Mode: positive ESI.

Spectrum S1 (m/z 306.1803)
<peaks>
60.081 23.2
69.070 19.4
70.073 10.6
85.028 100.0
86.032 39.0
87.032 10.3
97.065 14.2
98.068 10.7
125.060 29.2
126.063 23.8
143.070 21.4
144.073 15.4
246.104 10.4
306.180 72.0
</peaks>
C16H24N3O3+; most likely C16H23N3O3 as [M+H]+. No structure assigned. Eluted at 3.1 min.
Peak assignments: 60.081 C3H10N+ | 69.070 C5H9+ | 85.028 C4H5O2+ | 97.065 C6H9O+ | 125.060 C7H9O2+ | 143.070 C7H11O3+ | 306.180 C16H24N3O3+ (precursor)

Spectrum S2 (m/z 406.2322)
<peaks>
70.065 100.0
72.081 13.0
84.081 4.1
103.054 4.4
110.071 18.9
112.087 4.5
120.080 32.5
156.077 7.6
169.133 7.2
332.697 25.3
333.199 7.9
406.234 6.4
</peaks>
Low-mass fragments fit 169.133 C9H17N2O+, 156.077 C6H10N3O2+, 110.071 C5H8N3+, 72.081 C4H10N+, 70.065 C4H8N+. Commonly read as 110.071 (histidine immonium), 70.065 (proline immonium), though other structures fit. Eluted at 3.4 min.

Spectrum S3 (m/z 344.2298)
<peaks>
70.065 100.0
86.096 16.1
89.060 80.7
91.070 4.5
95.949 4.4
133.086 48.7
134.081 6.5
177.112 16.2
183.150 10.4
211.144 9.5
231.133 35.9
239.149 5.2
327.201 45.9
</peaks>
Low-mass fragments fit 134.081 C5H12NO3+, 133.086 C6H13O3+, 89.060 C4H9O2+, 86.096 C5H12N+, 70.065 C4H8N+. Commonly read as 133.086 (polyethylene glycol unit), 89.060 (polyethylene glycol unit), 86.096 (leucine or isoleucine immonium), though other structures fit. Eluted at 3.7 min.

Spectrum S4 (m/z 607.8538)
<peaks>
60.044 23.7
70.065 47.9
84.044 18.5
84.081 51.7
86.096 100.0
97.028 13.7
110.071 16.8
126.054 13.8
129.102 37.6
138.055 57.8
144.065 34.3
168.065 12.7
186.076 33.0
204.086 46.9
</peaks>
Low-mass fragments fit 144.065 C6H10NO3+, 138.055 C7H8NO2+, 97.028 C5H5O2+, 86.096 C5H12N+, 84.081 C5H10N+, 84.044 C4H6NO+, 70.065 C4H8N+, 60.044 C2H6NO+. Commonly read as 86.096 (leucine or isoleucine immonium), 84.081 (lysine or pipecolate immonium), 84.044 (glutamate or glutamine fragment), though other structures fit. Eluted at 4.2 min.

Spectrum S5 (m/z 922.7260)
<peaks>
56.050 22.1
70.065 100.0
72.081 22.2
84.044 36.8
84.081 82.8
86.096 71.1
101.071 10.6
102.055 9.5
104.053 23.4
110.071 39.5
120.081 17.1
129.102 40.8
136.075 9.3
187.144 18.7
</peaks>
Low-mass fragments fit 136.075 C8H10NO+, 110.071 C5H8N3+, 102.055 C4H8NO2+, 101.071 C4H9N2O+, 86.096 C5H12N+, 84.081 C5H10N+, 84.044 C4H6NO+, 72.081 C4H10N+, 70.065 C4H8N+, 56.050 C3H6N+. Commonly read as 110.071 (histidine immonium), 86.096 (leucine or isoleucine immonium), 84.081 (lysine or pipecolate immonium), though other structures fit. Eluted at 4.5 min.

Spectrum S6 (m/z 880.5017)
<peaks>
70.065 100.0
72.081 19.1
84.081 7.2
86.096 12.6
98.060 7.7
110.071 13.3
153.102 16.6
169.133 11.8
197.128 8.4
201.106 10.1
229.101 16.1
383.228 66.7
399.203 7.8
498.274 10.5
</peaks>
Low-mass fragments fit 169.133 C9H17N2O+, 153.102 C8H13N2O+, 98.060 C5H8NO+, 86.096 C5H12N+, 84.081 C5H10N+, 72.081 C4H10N+, 70.065 C4H8N+. Commonly read as 70.065 (proline immonium), though other structures fit. Eluted at 4.6 min.

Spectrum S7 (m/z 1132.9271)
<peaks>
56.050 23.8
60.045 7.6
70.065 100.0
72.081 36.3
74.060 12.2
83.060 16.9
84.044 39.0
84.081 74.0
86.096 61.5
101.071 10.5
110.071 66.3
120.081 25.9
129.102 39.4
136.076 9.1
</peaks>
Low-mass fragments fit 136.076 C8H10NO+, 110.071 C5H8N3+, 101.071 C4H9N2O+, 86.096 C5H12N+, 84.081 C5H10N+, 84.044 C4H6NO+, 83.060 C4H7N2+, 74.060 C3H8NO+, 72.081 C4H10N+, 70.065 C4H8N+, 60.045 C2H6NO+, 56.050 C3H6N+. Commonly read as 110.071 (histidine immonium), 86.096 (leucine or isoleucine immonium), 84.081 (lysine or pipecolate immonium), though other structures fit. Eluted at 4.8 min.

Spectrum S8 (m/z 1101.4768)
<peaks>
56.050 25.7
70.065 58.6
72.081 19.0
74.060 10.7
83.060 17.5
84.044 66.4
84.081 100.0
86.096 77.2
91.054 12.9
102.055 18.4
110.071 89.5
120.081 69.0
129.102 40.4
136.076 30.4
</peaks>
Low-mass fragments fit 136.076 C8H10NO+, 110.071 C5H8N3+, 102.055 C4H8NO2+, 91.054 C7H7+, 86.096 C5H12N+, 84.081 C5H10N+, 84.044 C4H6NO+, 83.060 C4H7N2+, 74.060 C3H8NO+, 72.081 C4H10N+, 70.065 C4H8N+, 56.050 C3H6N+. Commonly read as 136.076 (tyrosine immonium), 110.071 (histidine immonium), 86.096 (leucine or isoleucine immonium), though other structures fit. Eluted at 4.8 min.

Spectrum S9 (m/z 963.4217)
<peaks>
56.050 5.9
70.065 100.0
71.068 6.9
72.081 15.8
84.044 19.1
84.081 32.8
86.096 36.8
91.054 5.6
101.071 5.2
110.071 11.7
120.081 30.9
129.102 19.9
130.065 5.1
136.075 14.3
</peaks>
Low-mass fragments fit 136.075 C8H10NO+, 130.065 C9H8N+, 110.071 C5H8N3+, 101.071 C4H9N2O+, 91.054 C7H7+, 86.096 C5H12N+, 84.081 C5H10N+, 84.044 C4H6NO+, 72.081 C4H10N+, 70.065 C4H8N+, 56.050 C3H6N+. Commonly read as 86.096 (leucine or isoleucine immonium), 84.081 (lysine or pipecolate immonium), 84.044 (glutamate or glutamine fragment), though other structures fit. Eluted at 4.8 min.

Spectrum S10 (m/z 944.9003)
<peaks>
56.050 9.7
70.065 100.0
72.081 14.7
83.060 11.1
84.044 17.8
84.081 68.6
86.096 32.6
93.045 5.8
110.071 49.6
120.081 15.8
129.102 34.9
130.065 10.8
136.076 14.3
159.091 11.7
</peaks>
Low-mass fragments fit 159.091 C10H11N2+, 136.076 C8H10NO+, 130.065 C9H8N+, 110.071 C5H8N3+, 93.045 C5H5N2+, 86.096 C5H12N+, 84.081 C5H10N+, 84.044 C4H6NO+, 83.060 C4H7N2+, 72.081 C4H10N+, 70.065 C4H8N+, 56.050 C3H6N+. Commonly read as 110.071 (histidine immonium), 86.096 (leucine or isoleucine immonium), 84.081 (lysine or pipecolate immonium), though other structures fit. Eluted at 4.8 min.

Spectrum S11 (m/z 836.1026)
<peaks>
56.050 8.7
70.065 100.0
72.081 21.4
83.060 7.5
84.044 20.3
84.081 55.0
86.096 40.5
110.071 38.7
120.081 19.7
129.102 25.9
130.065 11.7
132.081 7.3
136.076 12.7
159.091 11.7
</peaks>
Low-mass fragments fit 159.091 C10H11N2+, 136.076 C8H10NO+, 132.081 C9H10N+, 130.065 C9H8N+, 110.071 C5H8N3+, 86.096 C5H12N+, 84.081 C5H10N+, 84.044 C4H6NO+, 83.060 C4H7N2+, 72.081 C4H10N+, 70.065 C4H8N+, 56.050 C3H6N+. Commonly read as 110.071 (histidine immonium), 86.096 (leucine or isoleucine immonium), 84.081 (lysine or pipecolate immonium), though other structures fit. Eluted at 4.8 min.

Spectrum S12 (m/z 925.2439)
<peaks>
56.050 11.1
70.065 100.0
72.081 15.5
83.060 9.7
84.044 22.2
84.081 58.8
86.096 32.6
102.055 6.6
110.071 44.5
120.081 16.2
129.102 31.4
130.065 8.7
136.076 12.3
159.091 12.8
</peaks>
Low-mass fragments fit 159.091 C10H11N2+, 136.076 C8H10NO+, 130.065 C9H8N+, 110.071 C5H8N3+, 102.055 C4H8NO2+, 86.096 C5H12N+, 84.081 C5H10N+, 84.044 C4H6NO+, 83.060 C4H7N2+, 72.081 C4H10N+, 70.065 C4H8N+, 56.050 C3H6N+. Commonly read as 110.071 (histidine immonium), 86.096 (leucine or isoleucine immonium), 84.081 (lysine or pipecolate immonium), though other structures fit. Eluted at 4.9 min.

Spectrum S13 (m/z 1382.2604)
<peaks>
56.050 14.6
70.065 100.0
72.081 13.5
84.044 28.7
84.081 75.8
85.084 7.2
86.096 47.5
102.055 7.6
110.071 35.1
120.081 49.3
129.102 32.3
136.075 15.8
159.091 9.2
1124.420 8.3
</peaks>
Low-mass fragments fit 159.091 C10H11N2+, 136.075 C8H10NO+, 110.071 C5H8N3+, 102.055 C4H8NO2+, 86.096 C5H12N+, 84.081 C5H10N+, 84.044 C4H6NO+, 72.081 C4H10N+, 70.065 C4H8N+, 56.050 C3H6N+. Commonly read as 136.075 (tyrosine immonium), 110.071 (histidine immonium), 86.096 (leucine or isoleucine immonium), though other structures fit. Eluted at 4.9 min.

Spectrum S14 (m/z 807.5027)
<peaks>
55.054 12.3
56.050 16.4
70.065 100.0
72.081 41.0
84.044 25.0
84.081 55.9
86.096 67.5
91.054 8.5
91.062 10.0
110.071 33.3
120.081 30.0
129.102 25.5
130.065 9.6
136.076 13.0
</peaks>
Low-mass fragments fit 136.076 C8H10NO+, 130.065 C9H8N+, 110.071 C5H8N3+, 91.054 C7H7+, 86.096 C5H12N+, 84.081 C5H10N+, 84.044 C4H6NO+, 72.081 C4H10N+, 70.065 C4H8N+, 56.050 C3H6N+, 55.054 C4H7+. Commonly read as 110.071 (histidine immonium), 86.096 (leucine or isoleucine immonium), 84.081 (lysine or pipecolate immonium), though other structures fit. Eluted at 4.9 min.

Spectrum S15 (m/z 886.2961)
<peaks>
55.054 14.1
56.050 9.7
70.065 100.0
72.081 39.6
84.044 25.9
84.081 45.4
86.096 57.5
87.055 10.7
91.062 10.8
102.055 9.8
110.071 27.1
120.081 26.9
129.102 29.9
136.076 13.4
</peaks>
Low-mass fragments fit 136.076 C8H10NO+, 110.071 C5H8N3+, 102.055 C4H8NO2+, 87.055 C3H7N2O+, 86.096 C5H12N+, 84.081 C5H10N+, 84.044 C4H6NO+, 72.081 C4H10N+, 70.065 C4H8N+, 56.050 C3H6N+, 55.054 C4H7+. Commonly read as 110.071 (histidine immonium), 86.096 (leucine or isoleucine immonium), 84.081 (lysine or pipecolate immonium), though other structures fit. Eluted at 4.9 min.

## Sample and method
Species: Mus musculus
MS platform: Q Exactive
Preparation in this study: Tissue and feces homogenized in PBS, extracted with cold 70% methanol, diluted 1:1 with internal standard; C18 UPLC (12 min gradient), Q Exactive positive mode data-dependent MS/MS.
Sample: genotype: Baat knockout; extract: 70% methanol; material: liver
Data set: BAAT knockout mouse metabolome
